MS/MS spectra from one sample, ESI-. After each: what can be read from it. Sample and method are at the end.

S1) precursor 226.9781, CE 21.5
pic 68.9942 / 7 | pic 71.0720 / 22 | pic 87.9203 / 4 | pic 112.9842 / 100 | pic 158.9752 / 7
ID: Reads as inorganic or metal-containing ion. Observed at 1093 s.

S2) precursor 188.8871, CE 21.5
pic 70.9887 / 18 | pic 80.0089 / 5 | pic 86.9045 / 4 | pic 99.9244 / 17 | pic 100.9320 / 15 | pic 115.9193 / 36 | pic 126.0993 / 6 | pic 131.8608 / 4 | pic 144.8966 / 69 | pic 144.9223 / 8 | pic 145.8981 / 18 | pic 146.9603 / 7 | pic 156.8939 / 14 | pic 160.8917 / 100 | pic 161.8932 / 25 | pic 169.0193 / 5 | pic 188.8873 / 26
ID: Reads as inorganic or metal-containing ion. Observed at 1094 s.

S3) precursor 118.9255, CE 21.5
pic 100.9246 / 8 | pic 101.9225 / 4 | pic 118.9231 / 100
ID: Reads as inorganic or metal-containing ion. This scan alone may not settle the call. The spectrum may be mixed. Observed at 1095 s.

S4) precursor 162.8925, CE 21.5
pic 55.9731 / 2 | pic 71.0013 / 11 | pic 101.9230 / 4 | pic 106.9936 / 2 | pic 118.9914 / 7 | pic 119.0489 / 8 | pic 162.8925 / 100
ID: Reads as inorganic or metal-containing ion. This scan alone may not settle the call. Observed at 1094 s.

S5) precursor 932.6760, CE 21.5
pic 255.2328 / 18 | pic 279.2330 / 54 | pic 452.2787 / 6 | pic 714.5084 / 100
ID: Ion formula probably C54H95NO9P-. Observed at 1093 s.
Peak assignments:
- 255.2328 C16H31O2-
- 279.2330 C18H31O2-
- 452.2787 C21H43NO7P-
- 714.5084 C39H73NO8P-

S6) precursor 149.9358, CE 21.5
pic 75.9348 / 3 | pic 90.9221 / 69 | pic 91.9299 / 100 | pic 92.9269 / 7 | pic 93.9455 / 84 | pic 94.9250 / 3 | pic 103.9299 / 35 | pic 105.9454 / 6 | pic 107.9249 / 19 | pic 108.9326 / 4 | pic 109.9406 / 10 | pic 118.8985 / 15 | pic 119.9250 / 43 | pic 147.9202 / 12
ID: Reads as inorganic or metal-containing ion. Observed at 1094 s.

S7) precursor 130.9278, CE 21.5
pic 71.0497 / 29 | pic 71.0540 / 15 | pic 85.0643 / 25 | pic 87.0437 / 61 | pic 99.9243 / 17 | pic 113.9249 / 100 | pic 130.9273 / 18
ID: Reads as inorganic or metal-containing ion. The spectrum may be mixed. Observed at 1095 s.

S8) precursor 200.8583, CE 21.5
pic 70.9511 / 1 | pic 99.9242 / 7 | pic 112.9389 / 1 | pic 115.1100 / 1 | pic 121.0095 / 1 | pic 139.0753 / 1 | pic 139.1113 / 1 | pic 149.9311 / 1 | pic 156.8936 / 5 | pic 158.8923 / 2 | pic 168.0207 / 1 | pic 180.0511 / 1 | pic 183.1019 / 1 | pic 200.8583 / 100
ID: Reads as inorganic or metal-containing ion. Observed at 1094 s.

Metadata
Source: Solanum lycopersicum
Acquired on: Thermo Q Exactive Plus Orbitrap
Strain: Moneymaker
Treatment: hypoxia (48 h waterlogging)
Extract: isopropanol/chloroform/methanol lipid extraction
Method: C30 reversed phase, negative mode
Material: roots
Sample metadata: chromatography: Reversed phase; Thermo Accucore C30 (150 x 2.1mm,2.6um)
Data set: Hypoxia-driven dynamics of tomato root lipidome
